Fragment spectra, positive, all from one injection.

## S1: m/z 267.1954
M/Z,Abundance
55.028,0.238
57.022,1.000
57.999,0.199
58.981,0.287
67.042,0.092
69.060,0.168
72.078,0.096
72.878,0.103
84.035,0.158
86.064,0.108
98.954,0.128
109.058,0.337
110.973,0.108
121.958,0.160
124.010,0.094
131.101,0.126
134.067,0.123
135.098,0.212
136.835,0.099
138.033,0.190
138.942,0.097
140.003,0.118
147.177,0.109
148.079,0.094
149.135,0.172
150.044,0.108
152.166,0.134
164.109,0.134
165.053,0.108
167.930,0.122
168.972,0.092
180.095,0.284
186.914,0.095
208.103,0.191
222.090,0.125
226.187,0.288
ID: Best ion formula, uncertain: C16H27O3+. Possibly formed in the source. Some main peaks are unassigned, so the spectrum may be mixed. Observed at 55.0 min.

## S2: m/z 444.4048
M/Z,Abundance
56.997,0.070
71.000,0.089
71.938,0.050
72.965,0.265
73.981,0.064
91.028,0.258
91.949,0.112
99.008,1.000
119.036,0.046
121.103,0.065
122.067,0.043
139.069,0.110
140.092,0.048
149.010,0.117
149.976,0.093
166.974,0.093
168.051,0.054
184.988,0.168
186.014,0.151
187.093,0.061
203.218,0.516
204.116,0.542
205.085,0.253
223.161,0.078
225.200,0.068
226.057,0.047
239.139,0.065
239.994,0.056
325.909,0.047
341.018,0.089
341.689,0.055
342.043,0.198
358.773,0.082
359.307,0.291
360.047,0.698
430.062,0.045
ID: Best ion formula, uncertain: C26H54NO4+. Some main peaks are unassigned, so the spectrum may be mixed. Observed at 55.1 min.

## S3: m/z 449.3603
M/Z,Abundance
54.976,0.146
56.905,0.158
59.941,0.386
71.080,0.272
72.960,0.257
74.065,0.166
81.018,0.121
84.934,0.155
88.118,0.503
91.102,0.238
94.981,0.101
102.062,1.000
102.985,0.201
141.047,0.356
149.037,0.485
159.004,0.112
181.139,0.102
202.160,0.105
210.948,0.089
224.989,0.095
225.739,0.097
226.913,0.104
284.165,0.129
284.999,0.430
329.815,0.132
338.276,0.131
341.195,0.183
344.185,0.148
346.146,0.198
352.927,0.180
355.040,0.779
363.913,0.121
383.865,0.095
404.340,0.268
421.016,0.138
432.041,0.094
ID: Best ion formula, uncertain: C26H50NaO4+. Another ion of the same compound would help confirm this. Some main peaks are unassigned, so the spectrum may be mixed. Observed at 55.0 min.

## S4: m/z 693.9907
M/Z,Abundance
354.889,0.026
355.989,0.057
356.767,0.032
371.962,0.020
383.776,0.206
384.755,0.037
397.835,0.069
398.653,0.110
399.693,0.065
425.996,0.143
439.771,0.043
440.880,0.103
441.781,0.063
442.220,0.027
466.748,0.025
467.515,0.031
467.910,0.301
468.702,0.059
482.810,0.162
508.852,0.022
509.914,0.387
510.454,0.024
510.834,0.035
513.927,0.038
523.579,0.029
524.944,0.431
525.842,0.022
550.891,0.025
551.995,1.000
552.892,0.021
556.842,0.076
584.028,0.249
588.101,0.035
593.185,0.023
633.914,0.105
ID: Reads as inorganic or metal-containing ion. (p = 0.65). Observed at 55.1 min.

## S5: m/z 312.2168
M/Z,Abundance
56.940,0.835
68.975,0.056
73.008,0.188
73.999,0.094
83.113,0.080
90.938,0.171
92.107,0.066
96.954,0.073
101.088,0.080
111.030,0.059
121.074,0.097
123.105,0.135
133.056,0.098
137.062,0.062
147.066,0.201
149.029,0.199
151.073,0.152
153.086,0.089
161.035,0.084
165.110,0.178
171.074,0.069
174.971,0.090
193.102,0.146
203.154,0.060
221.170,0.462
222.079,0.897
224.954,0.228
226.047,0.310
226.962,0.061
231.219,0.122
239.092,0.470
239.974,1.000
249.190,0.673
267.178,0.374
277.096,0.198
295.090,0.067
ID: Best ion formula, uncertain: C17H30NO4+. Some main peaks are unassigned, so the spectrum may be mixed. Observed at 55.1 min.

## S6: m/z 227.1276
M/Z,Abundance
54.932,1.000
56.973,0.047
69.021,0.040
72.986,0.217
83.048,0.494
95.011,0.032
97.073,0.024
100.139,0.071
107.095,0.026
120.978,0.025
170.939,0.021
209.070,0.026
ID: Ion formula C12H19O4+; adduct and structure open. This scan alone may not settle the call. Some main peaks are unassigned, so the spectrum may be mixed. Observed at 55.0 min.

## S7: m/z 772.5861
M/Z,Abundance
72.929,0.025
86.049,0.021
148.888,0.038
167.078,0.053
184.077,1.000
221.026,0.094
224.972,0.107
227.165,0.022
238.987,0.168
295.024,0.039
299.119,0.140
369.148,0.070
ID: Best ion formula, uncertain: C43H83NO8P+. Observed at 55.1 min.

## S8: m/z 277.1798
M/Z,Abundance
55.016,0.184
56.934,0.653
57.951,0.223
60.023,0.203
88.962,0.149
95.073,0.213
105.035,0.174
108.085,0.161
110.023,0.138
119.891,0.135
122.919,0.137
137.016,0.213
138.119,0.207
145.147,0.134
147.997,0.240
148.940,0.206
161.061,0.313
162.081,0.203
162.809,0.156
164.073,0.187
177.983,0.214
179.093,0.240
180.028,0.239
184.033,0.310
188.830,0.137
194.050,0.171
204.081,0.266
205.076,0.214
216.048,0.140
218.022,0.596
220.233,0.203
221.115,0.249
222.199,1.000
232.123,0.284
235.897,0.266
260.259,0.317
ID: Best ion formula, uncertain: C17H25O3+. Another ion of the same compound would help confirm this. Some main peaks are unassigned, so the spectrum may be mixed. Observed at 55.0 min.

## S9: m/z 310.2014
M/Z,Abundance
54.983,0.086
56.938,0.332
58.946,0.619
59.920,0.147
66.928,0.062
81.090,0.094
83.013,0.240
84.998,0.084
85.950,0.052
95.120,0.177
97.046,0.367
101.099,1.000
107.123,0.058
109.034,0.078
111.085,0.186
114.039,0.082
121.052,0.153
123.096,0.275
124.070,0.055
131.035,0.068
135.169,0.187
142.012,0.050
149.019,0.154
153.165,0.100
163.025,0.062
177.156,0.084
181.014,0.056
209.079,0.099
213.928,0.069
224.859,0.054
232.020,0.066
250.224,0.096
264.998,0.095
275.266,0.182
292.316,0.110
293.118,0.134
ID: Best ion formula, uncertain: C17H28NO4+. Some main peaks are unassigned, so the spectrum may be mixed. Observed at 55.0 min.

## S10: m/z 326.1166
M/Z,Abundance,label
44.909,0.041,
59.063,0.218,
71.055,0.074,
85.059,0.039,
87.997,0.092,
88.989,0.079,
96.996,0.027,
117.063,0.026,
121.140,0.061,
132.972,0.026,
146.849,0.032,
165.071,0.046,
175.184,0.035,
183.031,0.041,
192.191,0.021,
221.118,0.022,
224.058,0.037,
242.037,1.000,C12H8N3OS+ (loss of C2H12O3)
253.191,0.021,
266.005,0.046,
269.868,0.027,
284.092,0.145,
309.130,0.023,
ID: Best ion formula, uncertain: C14H20N3O4S+. This scan alone may not settle the call. (p = 0.73). Observed at 55.1 min.

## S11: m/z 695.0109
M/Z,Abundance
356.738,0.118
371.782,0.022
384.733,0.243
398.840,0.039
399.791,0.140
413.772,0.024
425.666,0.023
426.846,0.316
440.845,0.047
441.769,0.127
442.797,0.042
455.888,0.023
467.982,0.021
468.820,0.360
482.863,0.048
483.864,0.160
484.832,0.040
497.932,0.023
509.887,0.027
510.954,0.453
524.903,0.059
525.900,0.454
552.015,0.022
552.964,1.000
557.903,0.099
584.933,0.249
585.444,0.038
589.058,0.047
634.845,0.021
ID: Reads as inorganic or metal-containing ion. (p = 0.65). Observed at 55.1 min.

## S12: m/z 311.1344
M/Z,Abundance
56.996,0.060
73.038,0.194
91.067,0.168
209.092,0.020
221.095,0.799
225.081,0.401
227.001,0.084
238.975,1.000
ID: Reads as siloxane background ion. This scan alone may not settle the call. (p = 0.93). Observed at 55.1 min.

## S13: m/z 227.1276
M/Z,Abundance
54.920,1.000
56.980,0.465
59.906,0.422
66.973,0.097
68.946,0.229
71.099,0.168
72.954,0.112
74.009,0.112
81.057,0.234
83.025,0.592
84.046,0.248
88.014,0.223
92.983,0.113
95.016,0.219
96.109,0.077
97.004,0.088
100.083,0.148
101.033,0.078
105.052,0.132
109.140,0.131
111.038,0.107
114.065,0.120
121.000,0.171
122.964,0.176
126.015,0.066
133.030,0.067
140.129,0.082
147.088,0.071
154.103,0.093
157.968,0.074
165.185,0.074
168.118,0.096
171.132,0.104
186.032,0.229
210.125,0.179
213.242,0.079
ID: Ion formula C12H19O4+; adduct and structure open. This scan alone may not settle the call. Some main peaks are unassigned, so the spectrum may be mixed. Observed at 55.1 min.

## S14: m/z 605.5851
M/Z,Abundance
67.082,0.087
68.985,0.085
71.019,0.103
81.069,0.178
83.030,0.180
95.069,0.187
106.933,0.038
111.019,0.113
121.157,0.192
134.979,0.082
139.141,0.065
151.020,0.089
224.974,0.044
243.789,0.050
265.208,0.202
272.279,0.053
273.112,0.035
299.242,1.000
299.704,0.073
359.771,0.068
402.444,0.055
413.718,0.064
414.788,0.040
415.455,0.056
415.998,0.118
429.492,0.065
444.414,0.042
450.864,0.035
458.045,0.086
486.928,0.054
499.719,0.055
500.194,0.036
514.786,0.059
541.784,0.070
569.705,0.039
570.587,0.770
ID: Unknown. Observed at 55.1 min.

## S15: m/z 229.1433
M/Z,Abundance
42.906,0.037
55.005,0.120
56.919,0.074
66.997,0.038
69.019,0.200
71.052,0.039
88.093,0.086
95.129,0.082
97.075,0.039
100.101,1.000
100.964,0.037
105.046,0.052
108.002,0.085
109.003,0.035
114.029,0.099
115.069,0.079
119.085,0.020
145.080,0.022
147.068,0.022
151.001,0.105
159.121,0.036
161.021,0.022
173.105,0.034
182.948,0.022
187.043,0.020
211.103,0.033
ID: Best ion formula, uncertain: C12H21O4+. Another ion of the same compound would help confirm this. Some main peaks are unassigned, so the spectrum may be mixed. Observed at 55.1 min.

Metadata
Organism: Homo sapiens
MS platform: Orbitrap Eclipse
Study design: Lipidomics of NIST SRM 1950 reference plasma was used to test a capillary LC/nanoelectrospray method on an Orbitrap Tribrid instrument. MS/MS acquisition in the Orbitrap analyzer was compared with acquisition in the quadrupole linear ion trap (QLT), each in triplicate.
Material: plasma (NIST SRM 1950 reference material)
Method: MS/MS in quadrupole linear ion trap
Data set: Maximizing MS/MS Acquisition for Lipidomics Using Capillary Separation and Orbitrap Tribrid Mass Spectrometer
